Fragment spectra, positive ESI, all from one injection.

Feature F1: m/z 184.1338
(69.070,148) <C5H9+ (loss of C5H9NO2)>,(79.054,164) <C6H7+ (loss of C4H11NO2)>,(81.070,131) <C6H9+ (loss of C4H9NO2)>,(88.022,130),(97.065,167) <C6H9O+ (loss of C4H9NO)>,(107.086,285) <C8H11+ (loss of C2H7NO2)>,(108.961,157),(111.044,521) <C6H7O2+ (loss of C4H11N)>,(121.101,260) <C9H13+ (loss of CH5NO2)>,(123.045,133),(125.024,194),(125.060,307) <C7H9O2+ (loss of C3H9N)>,(125.096,153) <C8H13O+ (loss of C2H5NO)>,(137.061,121),(139.042,1000),(139.112,153) <C9H15O+ (loss of CH3NO)>,(149.060,162),(153.056,163)
Assignment: Ion formula probably C10H18NO2+. Confidence 0.90. Elutes at 691 s.

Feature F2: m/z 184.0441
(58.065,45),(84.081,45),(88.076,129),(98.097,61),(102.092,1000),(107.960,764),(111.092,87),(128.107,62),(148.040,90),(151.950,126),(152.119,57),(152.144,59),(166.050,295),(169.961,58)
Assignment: Unassigned. Elutes at 616 s.

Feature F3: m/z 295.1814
(58.065,70) <C3H8N+>,(59.049,113) <C3H7O+>,(62.982,50),(80.948,71),(81.070,45) <C6H9+>,(82.945,38),(84.081,41) <C5H10N+>,(93.070,31) <C7H9+>,(96.068,52),(102.091,107) <C5H12NO+ (loss of C14H11N)>,(121.065,60) <C8H9O+ (loss of C11H14N2)>,(144.073,45),(149.060,157),(168.082,30) <C12H10N+ (loss of C7H13NO)>,(249.124,33),(275.141,50),(277.171,145) <C19H21N2+ (loss of H2O)>,(295.181,1000) <precursor>
Assignment: Composition C19H23N2O+; not identified further. Confidence 0.97. Elutes at 729 s.

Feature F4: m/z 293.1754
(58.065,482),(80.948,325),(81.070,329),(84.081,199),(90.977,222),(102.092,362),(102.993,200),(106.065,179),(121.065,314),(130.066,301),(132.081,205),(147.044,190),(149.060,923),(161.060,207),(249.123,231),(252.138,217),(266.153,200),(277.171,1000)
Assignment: By mass alone: 132.081 C9H10N+, 130.066 C9H8N+, 121.065 C8H9O+, 106.065 C7H8N+, 102.092 C5H12NO+, 84.081 C5H10N+, 81.070 C6H9+, 58.065 C3H8N+. Commonly read as 130.066 (indole methylene), 84.081 (lysine or pipecolate immonium), though other structures fit. Elutes at 713 s.

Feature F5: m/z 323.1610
(57.034,50) <C3H5O+>,(80.948,60),(83.060,148) <C4H7N2+>,(84.081,183) <C5H10N+>,(86.097,1000) <C5H12N+>,(91.055,657) <C7H7+>,(91.962,44),(92.061,41),(94.008,52),(95.086,59) <C7H11+>,(96.069,111),(149.060,74) <C9H9O2+ (loss of C7H14N2O3)>,(217.933,52),(233.165,311) <C14H21N2O+ (loss of C2H2O4)>,(292.869,49)
Assignment: Likely formula C16H22N2O5 ([M+H]+, ion C16H23N2O5+). Confidence 0.80. Elutes at 712 s.

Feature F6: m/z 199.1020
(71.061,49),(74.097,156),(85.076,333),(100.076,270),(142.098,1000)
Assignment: By mass alone: 85.076 C4H9N2+. Elutes at 414 s.

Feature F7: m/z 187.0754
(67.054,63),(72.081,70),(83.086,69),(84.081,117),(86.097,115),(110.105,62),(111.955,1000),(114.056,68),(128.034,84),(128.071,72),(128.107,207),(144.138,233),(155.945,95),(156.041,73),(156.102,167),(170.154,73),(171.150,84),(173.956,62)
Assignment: By mass alone: 84.081 C5H10N+, 72.081 C4H10N+, 67.054 C5H7+. Elutes at 721 s.

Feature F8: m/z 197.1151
(69.070,125),(74.097,550) <C4H12N+ (loss of C3HN5O)>,(83.086,44),(93.070,46),(97.065,72),(100.076,1000),(107.086,76),(111.081,91),(111.117,53),(125.096,51),(139.076,67),(151.076,50),(153.092,105),(181.086,69)
Assignment: Ion formula probably C7H13N6O+. This spectrum alone may not be enough to confirm it. Confidence 0.64. Elutes at 477 s.

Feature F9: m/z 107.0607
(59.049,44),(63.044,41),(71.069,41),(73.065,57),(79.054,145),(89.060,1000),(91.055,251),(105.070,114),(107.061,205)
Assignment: Ion formula probably C6H7N2+. This spectrum alone may not be enough to confirm it. Much of the strong signal is not assigned to this ion. Elutes at 498 s.

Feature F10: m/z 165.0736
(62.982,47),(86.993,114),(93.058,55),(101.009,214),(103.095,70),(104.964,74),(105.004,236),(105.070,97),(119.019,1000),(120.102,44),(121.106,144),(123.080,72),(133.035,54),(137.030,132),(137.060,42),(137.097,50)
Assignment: By mass alone: 105.070 C8H9+. Elutes at 646 s.

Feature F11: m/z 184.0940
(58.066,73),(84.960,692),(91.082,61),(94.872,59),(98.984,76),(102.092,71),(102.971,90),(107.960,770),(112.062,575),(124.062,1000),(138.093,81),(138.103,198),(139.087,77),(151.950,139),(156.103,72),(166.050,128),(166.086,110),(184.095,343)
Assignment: By mass alone: 139.087 C7H11N2O+, 138.103 C7H12N3+, 102.092 C5H12NO+, 58.066 C3H8N+. Elutes at 302 s.

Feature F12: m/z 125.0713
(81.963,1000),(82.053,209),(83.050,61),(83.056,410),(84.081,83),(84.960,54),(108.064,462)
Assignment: Composition C6H9N2O+; not identified further. Another ion of the same compound would help confirm this. Much of the strong signal is not assigned to this ion. Elutes at 429 s.

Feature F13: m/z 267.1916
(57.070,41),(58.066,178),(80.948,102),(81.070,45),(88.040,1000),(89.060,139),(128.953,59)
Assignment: By mass alone: 89.060 C4H9O2+, 58.066 C3H8N+. Elutes at 756 s.

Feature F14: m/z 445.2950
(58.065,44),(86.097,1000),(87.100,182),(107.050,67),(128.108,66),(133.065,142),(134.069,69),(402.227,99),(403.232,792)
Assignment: By mass alone: 128.108 C7H14NO+, 107.050 C7H7O+, 86.097 C5H12N+. Commonly read as 86.097 (leucine or isoleucine immonium), though other structures fit. Elutes at 751 s.

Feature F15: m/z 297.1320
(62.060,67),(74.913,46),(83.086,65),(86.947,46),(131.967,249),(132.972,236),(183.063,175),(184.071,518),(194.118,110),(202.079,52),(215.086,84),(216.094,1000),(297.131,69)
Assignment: By mass alone: 83.086 C6H11+, 62.060 C2H8NO+. Elutes at 554 s.

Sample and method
Acquired on: Q Exactive
Preparation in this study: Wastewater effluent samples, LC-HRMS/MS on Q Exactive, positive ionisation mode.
Method: positive mode LC-MS/MS Q Exactive
Material: wastewater effluent
Data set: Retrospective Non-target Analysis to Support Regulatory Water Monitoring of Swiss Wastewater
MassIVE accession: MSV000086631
